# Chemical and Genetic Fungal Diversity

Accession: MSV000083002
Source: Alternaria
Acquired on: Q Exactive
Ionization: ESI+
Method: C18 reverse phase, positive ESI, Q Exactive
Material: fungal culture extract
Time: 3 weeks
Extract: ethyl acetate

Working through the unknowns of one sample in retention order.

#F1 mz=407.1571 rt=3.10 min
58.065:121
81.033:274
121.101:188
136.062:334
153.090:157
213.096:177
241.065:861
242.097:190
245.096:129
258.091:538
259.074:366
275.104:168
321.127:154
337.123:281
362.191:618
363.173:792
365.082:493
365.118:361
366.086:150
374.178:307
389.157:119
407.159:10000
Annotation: Composition C18H28KN2O6+; not identified further. Another ion of the same compound would help confirm this.

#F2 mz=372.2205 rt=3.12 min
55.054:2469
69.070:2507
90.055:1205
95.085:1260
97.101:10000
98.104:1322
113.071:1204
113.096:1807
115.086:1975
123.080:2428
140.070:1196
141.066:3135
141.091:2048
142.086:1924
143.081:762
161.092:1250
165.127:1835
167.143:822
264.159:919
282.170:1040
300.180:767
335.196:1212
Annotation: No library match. Formula: undetermined. Fragments with one fitting formula: 167.143 C11H19O+, 165.127 C11H17O+, 161.092 C6H13N2O3+, 142.086 C7H12NO2+, 141.091 C8H13O2+, 141.066 C6H9N2O2+, 140.070 C7H10NO2+, 123.080 C8H11O+, 115.086 C5H11N2O+, 113.096 C7H13O+, 113.071 C5H9N2O+, 97.101 C7H13+, 95.085 C7H11+, 90.055 C3H8NO2+, 69.070 C5H9+, 55.054 C4H7+.

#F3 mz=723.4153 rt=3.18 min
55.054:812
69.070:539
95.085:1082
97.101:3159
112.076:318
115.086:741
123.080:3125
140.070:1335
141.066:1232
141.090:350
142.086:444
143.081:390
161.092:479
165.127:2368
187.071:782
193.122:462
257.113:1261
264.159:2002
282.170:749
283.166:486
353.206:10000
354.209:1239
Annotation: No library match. Formula: undetermined. Fragments with one fitting formula: 165.127 C11H17O+, 141.066 C6H9N2O2+, 140.070 C7H10NO2+, 123.080 C8H11O+, 115.086 C5H11N2O+, 97.101 C7H13+, 95.085 C7H11+, 69.070 C5H9+, 55.054 C4H7+.

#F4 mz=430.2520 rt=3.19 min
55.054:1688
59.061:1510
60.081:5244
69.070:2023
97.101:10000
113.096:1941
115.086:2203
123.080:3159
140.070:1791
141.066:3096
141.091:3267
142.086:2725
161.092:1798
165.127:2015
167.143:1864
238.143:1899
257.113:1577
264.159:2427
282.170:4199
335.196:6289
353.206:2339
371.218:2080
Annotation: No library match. Formula: undetermined. Fragments with one fitting formula: 167.143 C11H19O+, 165.127 C11H17O+, 161.092 C6H13N2O3+, 142.086 C7H12NO2+, 141.091 C8H13O2+, 141.066 C6H9N2O2+, 140.070 C7H10NO2+, 123.080 C8H11O+, 115.086 C5H11N2O+, 113.096 C7H13O+, 97.101 C7H13+, 69.070 C5H9+, 60.081 C3H10N+, 59.061 C2H7N2+, 55.054 C4H7+.

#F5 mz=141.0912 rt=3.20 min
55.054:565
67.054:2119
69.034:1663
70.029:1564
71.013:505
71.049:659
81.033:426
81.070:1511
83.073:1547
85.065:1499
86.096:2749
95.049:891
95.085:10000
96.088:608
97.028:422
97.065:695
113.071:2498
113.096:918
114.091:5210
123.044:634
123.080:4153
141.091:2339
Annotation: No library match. Formula: undetermined. Neutral losses: H2O to 123.080, CH2O2 to 95.085, C2H4O2 to 81.070. Fragments with one fitting formula: 123.080 C8H11O+, 113.096 C7H13O+, 113.071 C5H9N2O+, 97.065 C6H9O+, 95.085 C7H11+, 95.049 C6H7O+, 85.065 C5H9O+, 81.070 C6H9+, 71.049 C4H7O+, 71.013 C3H3O2+, 70.029 C3H4NO+, 69.034 C4H5O+, 67.054 C5H7+, 55.054 C4H7+.

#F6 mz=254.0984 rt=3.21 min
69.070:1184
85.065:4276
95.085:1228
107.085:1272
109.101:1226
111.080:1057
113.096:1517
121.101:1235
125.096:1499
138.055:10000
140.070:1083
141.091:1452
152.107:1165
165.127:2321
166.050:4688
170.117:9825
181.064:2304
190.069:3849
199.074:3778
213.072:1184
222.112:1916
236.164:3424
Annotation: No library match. Formula: undetermined. Fragments with one fitting formula: 170.117 C9H16NO2+, 152.107 C9H14NO+, 141.091 C8H13O2+, 140.070 C7H10NO2+, 125.096 C8H13O+, 113.096 C7H13O+, 111.080 C7H11O+, 95.085 C7H11+, 85.065 C5H9O+, 69.070 C5H9+.

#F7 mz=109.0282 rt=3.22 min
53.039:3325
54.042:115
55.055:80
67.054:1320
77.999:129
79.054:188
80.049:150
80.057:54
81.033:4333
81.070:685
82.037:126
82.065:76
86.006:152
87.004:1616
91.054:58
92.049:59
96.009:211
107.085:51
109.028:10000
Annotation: Tentatively 5-Hydroxymethyl-2-furancarboxaldehyde, O=Cc1ccc(CO)o1 or a related isomer (C6H6O3, [M+H-H2O]+).
Structure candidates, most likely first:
- 5-Hydroxymethyl-2-furancarboxaldehyde, O=Cc1ccc(CO)o1 as [M+H-H2O]+, p=27%
- 1,4-benzoquinone, O=C1C=CC(=O)C=C1 as [M+H]+, p=4%
- something else, p=69%
Peak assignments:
- 53.039 = C4H5+ (C2O2 lost)
- 81.033 = C5H5O+ (CO lost)
- 109.028 = precursor

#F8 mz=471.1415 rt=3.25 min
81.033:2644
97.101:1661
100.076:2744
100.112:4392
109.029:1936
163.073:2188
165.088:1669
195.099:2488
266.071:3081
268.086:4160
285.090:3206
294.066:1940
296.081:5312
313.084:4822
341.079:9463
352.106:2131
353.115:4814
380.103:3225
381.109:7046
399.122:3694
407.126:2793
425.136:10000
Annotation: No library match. Formula: undetermined. Neutral losses: CH2O2 to 425.136, CH2O2 + H2O to 407.126. Fragments with one fitting formula: 109.029 C6H5O2+, 100.112 C6H14N+, 100.076 C5H10NO+, 97.101 C7H13+, 81.033 C5H5O+.

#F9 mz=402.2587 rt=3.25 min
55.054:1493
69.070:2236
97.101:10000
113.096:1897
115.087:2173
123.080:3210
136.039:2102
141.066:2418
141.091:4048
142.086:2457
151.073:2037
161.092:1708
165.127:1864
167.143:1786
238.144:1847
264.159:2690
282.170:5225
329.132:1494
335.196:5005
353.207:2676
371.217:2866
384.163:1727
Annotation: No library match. Formula candidates: C19H36N3O6+ (87% of fragment height). Neutral losses: CH5N to 371.217. Fragments with one fitting formula: 167.143 C11H19O+, 165.127 C11H17O+, 161.092 C6H13N2O3+, 142.086 C7H12NO2+, 141.091 C8H13O2+, 141.066 C6H9N2O2+, 123.080 C8H11O+, 115.087 C5H11N2O+, 113.096 C7H13O+, 97.101 C7H13+, 69.070 C5H9+, 55.054 C4H7+.

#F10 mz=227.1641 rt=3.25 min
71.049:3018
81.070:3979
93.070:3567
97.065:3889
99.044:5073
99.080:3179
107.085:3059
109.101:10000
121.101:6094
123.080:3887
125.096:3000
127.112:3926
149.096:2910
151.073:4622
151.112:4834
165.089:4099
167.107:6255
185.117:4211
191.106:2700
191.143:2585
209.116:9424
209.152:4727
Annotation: Likely formula C13H22O3 ([M+H]+, ion C13H23O3+).
Peak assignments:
- 71.049 = C4H7O+ (C9H16O2 lost)
- 81.070 = C6H9+ (C7H14O3 lost)
- 93.070 = C7H9+ (C6H14O3 lost)
- 97.065 = C6H9O+ (C7H14O2 lost)
- 99.044 = C5H7O2+ (C8H16O lost)
- 99.080 = C6H11O+ (C7H12O2 lost)
- 107.085 = C8H11+ (C5H12O3 lost)
- 109.101 = C8H13+ (C5H10O3 lost)
- 121.101 = C9H13+ (C4H10O3 lost)
- 123.080 = C8H11O+ (C5H12O2 lost)
- 125.096 = C8H13O+ (C5H10O2 lost)
- 127.112 = C8H15O+ (C5H8O2 lost)
- 149.096 = C10H13O+ (C3H10O2 lost)
- 151.112 = C10H15O+ (C3H8O2 lost)
- 167.107 = C10H15O2+ (C3H8O lost)
- 185.117 = C10H17O3+ (C3H6 lost)
- 191.143 = C13H19O+ (2 H2O lost)
- 209.152 = C13H21O2+ (H2O lost)

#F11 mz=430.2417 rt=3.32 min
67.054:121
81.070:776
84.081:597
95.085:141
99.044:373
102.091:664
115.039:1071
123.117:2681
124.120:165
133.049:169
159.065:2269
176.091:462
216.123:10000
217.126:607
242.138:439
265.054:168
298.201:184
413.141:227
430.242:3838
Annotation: Likely COC(=O)CCC(=O)OCCN1C(C)(C)CC(OC(=O)CCC(=O)OC)CC1(C)C (C21H35NO8, [M+H]+).
Structure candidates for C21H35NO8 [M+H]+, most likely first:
- COC(=O)CCC(=O)OCCN1C(C)(C)CC(OC(=O)CCC(=O)OC)CC1(C)C, p=78%
- something else, p=22%
Peak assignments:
- 81.070 = C6H9+
- 84.081 = C5H10N+ tetrahydropyridinium (piperidine type)
- 102.091 = C5H12NO+
- 115.039 = C5H7O3+ (piece *C(=O)CCC(=O)OC)
- 123.117 = C9H15+
- 159.065 = C7H11O4+ (piece *CCOC(=O)CCC(=O)OC)
- 176.091 = C7H14NO4+
- 216.123 = C10H18NO4+
- 242.138 = C12H20NO4+ (C9H16O4 lost)
- 430.242 = precursor

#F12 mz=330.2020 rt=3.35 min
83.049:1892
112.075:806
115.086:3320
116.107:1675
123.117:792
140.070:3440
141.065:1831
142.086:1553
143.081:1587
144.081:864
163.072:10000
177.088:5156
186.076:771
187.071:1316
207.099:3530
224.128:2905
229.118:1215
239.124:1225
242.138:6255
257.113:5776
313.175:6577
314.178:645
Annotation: Likely formula C15H24N2O5 ([M+NH4]+, ion C15H28N3O5+).
Peak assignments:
- 83.049 = C5H7O+
- 112.075 = C6H10NO+
- 115.086 = C5H11N2O+
- 116.107 = C6H14NO+
- 123.117 = C9H15+
- 140.070 = C7H10NO2+ (C8H18N2O3 lost)
- 141.065 = C6H9N2O2+ (C9H19NO3 lost)
- 142.086 = C7H12NO2+ (C8H16N2O3 lost)
- 143.081 = C6H11N2O2+ (C9H17NO3 lost)
- 144.081 = C10H10N+ (C5H18N2O5 lost)
- 186.076 = C8H12NO4+ (C7H16N2O lost)
- 187.071 = C7H11N2O4+ (C8H17NO lost)
- 224.128 = C12H18NO3+ (C3H10N2O2 lost)
- 229.118 = C10H17N2O4+ (C5H11NO lost)
- 242.138 = C12H20NO4+ (C3H8N2O lost)
- 257.113 = C11H17N2O5+ (C4H11N lost)
- 313.175 = C15H25N2O5+ (NH3 lost)

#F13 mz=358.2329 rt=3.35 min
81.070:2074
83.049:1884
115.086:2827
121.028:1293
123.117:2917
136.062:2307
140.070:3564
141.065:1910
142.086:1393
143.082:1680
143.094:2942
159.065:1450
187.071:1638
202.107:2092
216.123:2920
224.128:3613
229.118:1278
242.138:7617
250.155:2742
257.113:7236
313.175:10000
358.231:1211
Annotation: Ion formula probably C17H32N3O5+.
Peak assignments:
- 81.070 = C6H9+
- 83.049 = C5H7O+
- 115.086 = C5H11N2O+
- 121.028 = C7H5O2+
- 123.117 = C9H15+
- 140.070 = C7H10NO2+
- 141.065 = C6H9N2O2+
- 142.086 = C7H12NO2+
- 143.082 = C6H11N2O2+
- 159.065 = C7H11O4+ (C10H21N3O lost)
- 187.071 = C7H11N2O4+ (C10H21NO lost)
- 202.107 = C9H16NO4+ (C8H16N2O lost)
- 216.123 = C10H18NO4+ (C7H14N2O lost)
- 224.128 = C12H18NO3+ (C5H14N2O2 lost)
- 229.118 = C10H17N2O4+ (C7H15NO lost)
- 242.138 = C12H20NO4+ (C5H12N2O lost)
- 257.113 = C11H17N2O5+ (C6H15N lost)
- 313.175 = C15H25N2O5+ (C2H7N lost)
- 358.231 = precursor

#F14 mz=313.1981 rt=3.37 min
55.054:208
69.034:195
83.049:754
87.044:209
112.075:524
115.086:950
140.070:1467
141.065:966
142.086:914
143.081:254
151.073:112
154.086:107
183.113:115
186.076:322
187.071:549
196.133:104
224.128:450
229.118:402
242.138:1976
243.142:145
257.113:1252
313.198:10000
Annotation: Composition C15H30NaO5+; not identified further. Another ion of the same compound would help confirm this.

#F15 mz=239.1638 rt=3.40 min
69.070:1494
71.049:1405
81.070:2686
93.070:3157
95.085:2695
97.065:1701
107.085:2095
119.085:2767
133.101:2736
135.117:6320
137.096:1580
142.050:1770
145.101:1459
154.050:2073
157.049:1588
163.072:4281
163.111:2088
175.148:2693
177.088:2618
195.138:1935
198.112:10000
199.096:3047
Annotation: Composition C14H23O3+; not identified further.
Peak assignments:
- 69.070 = C5H9+ (C9H14O3 lost)
- 71.049 = C4H7O+ (C10H16O2 lost)
- 81.070 = C6H9+ (C8H14O3 lost)
- 93.070 = C7H9+ (C7H14O3 lost)
- 95.085 = C7H11+ (C7H12O3 lost)
- 97.065 = C6H9O+ (C8H14O2 lost)
- 107.085 = C8H11+ (C6H12O3 lost)
- 119.085 = C9H11+ (C5H12O3 lost)
- 133.101 = C10H13+ (C4H10O3 lost)
- 135.117 = C10H15+ (C4H8O3 lost)
- 137.096 = C9H13O+ (C5H10O2 lost)
- 145.101 = C11H13+ (C3H10O3 lost)
- 163.111 = C11H15O+ (C3H8O2 lost)
- 175.148 = C13H19+ (CH2O2 + H2O lost)
- 195.138 = C12H19O2+ (C2H4O lost)

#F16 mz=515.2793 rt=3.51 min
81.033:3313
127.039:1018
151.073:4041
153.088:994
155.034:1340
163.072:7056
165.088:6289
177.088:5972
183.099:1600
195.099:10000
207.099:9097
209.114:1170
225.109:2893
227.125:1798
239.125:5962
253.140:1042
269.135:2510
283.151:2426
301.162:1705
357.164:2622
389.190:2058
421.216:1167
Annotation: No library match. Formula: undetermined. Fragments with one fitting formula: 155.034 C7H7O4+, 127.039 C6H7O3+, 81.033 C5H5O+.

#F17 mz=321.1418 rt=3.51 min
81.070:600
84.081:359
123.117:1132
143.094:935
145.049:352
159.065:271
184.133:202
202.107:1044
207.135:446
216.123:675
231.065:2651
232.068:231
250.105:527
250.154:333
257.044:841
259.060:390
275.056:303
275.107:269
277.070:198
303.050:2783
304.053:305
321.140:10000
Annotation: Ion formula probably C14H22N2NaO5+. Another ion of the same compound would help confirm this.
Peak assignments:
- 81.070 = C6H9+
- 84.081 = C5H10N+
- 123.117 = C9H15+ (C5H7N2NaO5 lost)
- 145.049 = C6H9O4+ (C8H13N2NaO lost)
- 159.065 = C7H11O4+ (C7H11N2NaO lost)
- 184.133 = C10H18NO2+ (C4H4NNaO3 lost)
- 202.107 = C9H16NO4+ (C5H6NNaO lost)
- 207.135 = C11H20NaO2+ (C3H2N2O3 lost)
- 216.123 = C10H18NO4+ (C4H4NNaO lost)
- 250.105 = C11H17NNaO4+ (C3H5NO lost)
- 321.140 = precursor

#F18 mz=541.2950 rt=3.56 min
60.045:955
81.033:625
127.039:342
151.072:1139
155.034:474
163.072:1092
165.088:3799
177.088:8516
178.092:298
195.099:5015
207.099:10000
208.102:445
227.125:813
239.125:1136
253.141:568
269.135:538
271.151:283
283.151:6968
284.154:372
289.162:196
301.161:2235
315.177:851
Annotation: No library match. Formula: undetermined. Fragments with one fitting formula: 81.033 C5H5O+, 60.045 C2H6NO+.

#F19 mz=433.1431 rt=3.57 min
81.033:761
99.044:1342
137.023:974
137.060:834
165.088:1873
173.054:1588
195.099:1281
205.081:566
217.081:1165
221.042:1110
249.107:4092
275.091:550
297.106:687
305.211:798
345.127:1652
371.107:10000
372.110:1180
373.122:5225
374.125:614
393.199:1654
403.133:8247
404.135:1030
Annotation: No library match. Formula: undetermined. Neutral losses: CH2O to 403.133, C2H4O2 to 373.122. Fragments with one fitting formula: 99.044 C5H7O2+, 81.033 C5H5O+.

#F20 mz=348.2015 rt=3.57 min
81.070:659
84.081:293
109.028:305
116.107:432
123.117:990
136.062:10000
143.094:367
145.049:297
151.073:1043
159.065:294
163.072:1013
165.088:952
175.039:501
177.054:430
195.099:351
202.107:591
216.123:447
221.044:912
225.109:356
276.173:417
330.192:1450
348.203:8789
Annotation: Ion formula probably C17H26N5O3+. A better scan would help confirm this.
Peak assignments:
- 81.070 = C6H9+
- 116.107 = C6H14NO+
- 123.117 = C9H15+
- 136.062 = C5H6N5+
- 175.039 = C10H7O3+ (C7H19N5 lost)
- 177.054 = C10H9O3+ (C7H17N5 lost)
- 330.192 = C17H24N5O2+ (H2O lost)
- 348.203 = precursor

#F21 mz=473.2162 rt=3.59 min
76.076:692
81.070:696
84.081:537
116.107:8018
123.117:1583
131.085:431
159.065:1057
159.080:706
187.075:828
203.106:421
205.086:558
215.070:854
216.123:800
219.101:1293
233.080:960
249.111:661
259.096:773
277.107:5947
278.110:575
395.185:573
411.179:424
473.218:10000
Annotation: Ion formula probably C26H33O8+.
Peak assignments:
- 81.070 = C6H9+
- 123.117 = C9H15+
- 131.085 = C10H11+
- 159.065 = C7H11O4+
- 159.080 = C11H11O+
- 187.075 = C12H11O2+
- 203.106 = C13H15O2+
- 205.086 = C12H13O3+
- 215.070 = C13H11O3+
- 219.101 = C13H15O3+
- 233.080 = C13H13O4+
- 249.111 = C14H17O4+
- 259.096 = C15H15O4+
- 277.107 = C15H17O5+ (C11H16O3 lost)
- 395.185 = C24H27O5+ (C2H6O3 lost)
- 411.179 = C24H27O6+ (C2H6O2 lost)
- 473.218 = precursor

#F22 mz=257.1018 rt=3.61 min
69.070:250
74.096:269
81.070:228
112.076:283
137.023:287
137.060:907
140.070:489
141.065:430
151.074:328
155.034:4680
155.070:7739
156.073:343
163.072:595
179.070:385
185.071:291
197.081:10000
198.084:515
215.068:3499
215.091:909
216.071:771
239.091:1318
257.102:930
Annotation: Likely formula C12H16O6 ([M+H]+, ion C12H17O6+).
Peak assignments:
- 137.060 = C8H9O2+ (C4H8O4 lost)
- 155.034 = C7H7O4+ (C5H10O2 lost)
- 155.070 = C8H11O3+ (C4H6O3 lost)
- 197.081 = C10H13O4+ (C2H4O2 lost)
- 215.091 = C10H15O5+ (C2H2O lost)
- 239.091 = C12H15O5+ (H2O lost)
- 257.102 = precursor
